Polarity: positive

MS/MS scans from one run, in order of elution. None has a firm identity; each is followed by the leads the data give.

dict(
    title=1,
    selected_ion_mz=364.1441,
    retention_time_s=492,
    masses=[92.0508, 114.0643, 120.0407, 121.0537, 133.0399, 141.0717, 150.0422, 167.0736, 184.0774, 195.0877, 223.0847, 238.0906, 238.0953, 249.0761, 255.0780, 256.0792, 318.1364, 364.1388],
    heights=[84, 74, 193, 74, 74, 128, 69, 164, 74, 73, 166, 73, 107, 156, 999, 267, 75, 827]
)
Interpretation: Ranked ion formulas (unconfirmed): C17H23N3O4P+ 0.15. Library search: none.

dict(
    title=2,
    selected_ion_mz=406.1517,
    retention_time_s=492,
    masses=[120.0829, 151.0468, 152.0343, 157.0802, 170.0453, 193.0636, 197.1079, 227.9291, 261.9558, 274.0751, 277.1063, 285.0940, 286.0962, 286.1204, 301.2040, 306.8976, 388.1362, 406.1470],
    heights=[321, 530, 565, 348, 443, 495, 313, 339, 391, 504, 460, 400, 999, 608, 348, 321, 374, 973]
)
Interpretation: Neutral losses: H2O to 388.1362, C5H7NO3 to 277.1063. No confident formula. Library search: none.

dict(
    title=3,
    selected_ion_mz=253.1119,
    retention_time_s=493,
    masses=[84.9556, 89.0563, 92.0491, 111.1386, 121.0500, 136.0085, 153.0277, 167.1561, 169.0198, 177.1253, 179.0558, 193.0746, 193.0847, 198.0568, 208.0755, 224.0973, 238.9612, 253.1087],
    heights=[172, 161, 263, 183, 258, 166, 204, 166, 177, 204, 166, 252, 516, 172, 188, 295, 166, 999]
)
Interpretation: No confident formula. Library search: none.

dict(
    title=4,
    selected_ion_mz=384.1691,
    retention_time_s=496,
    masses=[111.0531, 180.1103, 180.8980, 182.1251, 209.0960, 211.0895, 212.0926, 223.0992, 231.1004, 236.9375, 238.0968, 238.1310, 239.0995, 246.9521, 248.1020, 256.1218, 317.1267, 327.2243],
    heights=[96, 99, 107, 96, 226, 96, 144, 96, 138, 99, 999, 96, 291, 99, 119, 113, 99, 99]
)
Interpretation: No confident formula. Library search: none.

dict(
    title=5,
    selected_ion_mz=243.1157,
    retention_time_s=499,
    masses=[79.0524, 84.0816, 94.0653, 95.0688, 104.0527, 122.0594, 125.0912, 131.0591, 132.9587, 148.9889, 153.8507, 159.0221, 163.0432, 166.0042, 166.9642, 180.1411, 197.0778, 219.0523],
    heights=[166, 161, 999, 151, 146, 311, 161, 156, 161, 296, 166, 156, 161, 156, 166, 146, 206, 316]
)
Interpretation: Low-mass fragments fit 84.0816 C5H10N+. Commonly read as 84.0816 (lysine or pipecolate immonium), though other structures fit. No confident formula. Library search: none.

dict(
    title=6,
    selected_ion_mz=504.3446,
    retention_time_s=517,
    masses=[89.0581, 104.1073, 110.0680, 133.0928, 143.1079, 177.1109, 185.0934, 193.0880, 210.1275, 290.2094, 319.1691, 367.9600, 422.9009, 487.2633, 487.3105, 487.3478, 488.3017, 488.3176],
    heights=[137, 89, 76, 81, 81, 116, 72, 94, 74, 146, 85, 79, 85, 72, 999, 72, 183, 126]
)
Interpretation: Neutral losses: NH3 to 487.3105. Low-mass fragments fit 104.1073 C5H14NO+, 89.0581 C4H9O2+. No confident formula. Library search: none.

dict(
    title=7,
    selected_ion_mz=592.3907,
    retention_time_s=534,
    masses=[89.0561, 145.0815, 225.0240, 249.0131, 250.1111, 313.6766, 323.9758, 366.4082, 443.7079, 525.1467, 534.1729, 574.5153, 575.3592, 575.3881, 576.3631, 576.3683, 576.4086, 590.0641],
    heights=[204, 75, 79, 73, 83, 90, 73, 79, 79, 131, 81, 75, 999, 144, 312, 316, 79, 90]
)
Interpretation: Neutral losses: NH3 to 575.3592. No confident formula. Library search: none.

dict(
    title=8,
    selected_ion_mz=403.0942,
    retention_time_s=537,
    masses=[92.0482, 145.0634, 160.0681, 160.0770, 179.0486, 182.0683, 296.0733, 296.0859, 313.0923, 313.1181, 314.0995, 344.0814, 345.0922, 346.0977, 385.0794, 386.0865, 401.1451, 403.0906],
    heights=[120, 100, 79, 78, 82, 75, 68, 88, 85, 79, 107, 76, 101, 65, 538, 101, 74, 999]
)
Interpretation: Neutral losses: H2O to 385.0794. Ranked ion formulas (unconfirmed): C15H20N2O9P+ 0.09. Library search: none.

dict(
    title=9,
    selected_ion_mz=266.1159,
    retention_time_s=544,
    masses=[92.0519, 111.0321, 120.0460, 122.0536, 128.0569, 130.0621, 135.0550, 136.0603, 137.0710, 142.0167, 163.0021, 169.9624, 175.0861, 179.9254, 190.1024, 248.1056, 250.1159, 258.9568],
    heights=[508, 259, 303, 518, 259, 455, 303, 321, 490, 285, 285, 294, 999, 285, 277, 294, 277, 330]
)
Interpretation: Neutral losses: C5H7NO3 to 137.0710. No confident formula. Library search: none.

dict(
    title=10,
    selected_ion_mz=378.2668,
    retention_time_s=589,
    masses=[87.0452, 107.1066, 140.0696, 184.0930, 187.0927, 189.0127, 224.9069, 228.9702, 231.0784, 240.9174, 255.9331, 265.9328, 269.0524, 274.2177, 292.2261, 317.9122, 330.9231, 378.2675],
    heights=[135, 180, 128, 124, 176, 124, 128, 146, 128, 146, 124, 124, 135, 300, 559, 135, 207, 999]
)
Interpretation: Ion formula probably C22H36NO4+. Some main peaks are unassigned, so the spectrum may be mixed.

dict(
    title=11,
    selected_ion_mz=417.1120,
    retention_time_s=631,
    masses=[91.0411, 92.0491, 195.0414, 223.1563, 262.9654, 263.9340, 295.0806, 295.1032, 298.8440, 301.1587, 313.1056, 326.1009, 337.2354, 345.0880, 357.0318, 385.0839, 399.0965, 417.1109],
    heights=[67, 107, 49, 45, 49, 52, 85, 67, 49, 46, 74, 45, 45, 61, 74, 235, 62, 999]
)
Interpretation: Neutral losses: H2O to 399.0965, CH4O to 385.0839. No confident formula. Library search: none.

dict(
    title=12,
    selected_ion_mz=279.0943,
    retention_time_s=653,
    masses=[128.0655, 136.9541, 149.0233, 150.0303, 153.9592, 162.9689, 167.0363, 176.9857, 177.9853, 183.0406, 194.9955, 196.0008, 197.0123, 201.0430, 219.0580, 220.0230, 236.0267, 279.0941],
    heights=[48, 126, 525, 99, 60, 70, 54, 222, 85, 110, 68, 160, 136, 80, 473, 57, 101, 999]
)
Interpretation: Neutral losses: C6H6 to 201.0430. Ranked ion formulas (unconfirmed): C12H15N4O2S+ 0.12. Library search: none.

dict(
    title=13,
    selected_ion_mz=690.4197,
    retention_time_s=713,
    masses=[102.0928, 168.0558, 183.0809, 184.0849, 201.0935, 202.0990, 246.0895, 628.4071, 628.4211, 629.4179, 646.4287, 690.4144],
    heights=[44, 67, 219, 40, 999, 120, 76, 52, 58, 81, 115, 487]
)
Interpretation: Neutral losses: CO2 to 646.4287. Ranked ion formulas (unconfirmed): C38H61NO8P+ 0.11. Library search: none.

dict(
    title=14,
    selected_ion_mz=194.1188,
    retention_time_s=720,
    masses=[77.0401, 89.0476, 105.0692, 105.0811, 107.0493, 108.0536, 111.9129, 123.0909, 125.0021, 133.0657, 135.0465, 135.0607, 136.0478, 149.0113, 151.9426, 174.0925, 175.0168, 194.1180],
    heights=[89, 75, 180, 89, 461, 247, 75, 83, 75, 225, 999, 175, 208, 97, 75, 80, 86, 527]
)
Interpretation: Ion formula C11H16NO2+; adduct and structure open. Some main peaks are unassigned, so the spectrum may be mixed.

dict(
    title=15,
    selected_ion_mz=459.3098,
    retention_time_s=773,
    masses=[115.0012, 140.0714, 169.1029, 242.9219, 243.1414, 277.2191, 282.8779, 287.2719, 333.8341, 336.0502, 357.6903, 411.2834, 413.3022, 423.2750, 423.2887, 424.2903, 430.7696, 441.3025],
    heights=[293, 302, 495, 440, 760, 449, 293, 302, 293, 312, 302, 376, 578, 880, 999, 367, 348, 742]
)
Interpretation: Neutral losses: 2 H2O to 423.2887, CH2O2 to 413.3022. Low-mass fragments fit 115.0012 C4H3O4+. No confident formula. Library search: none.
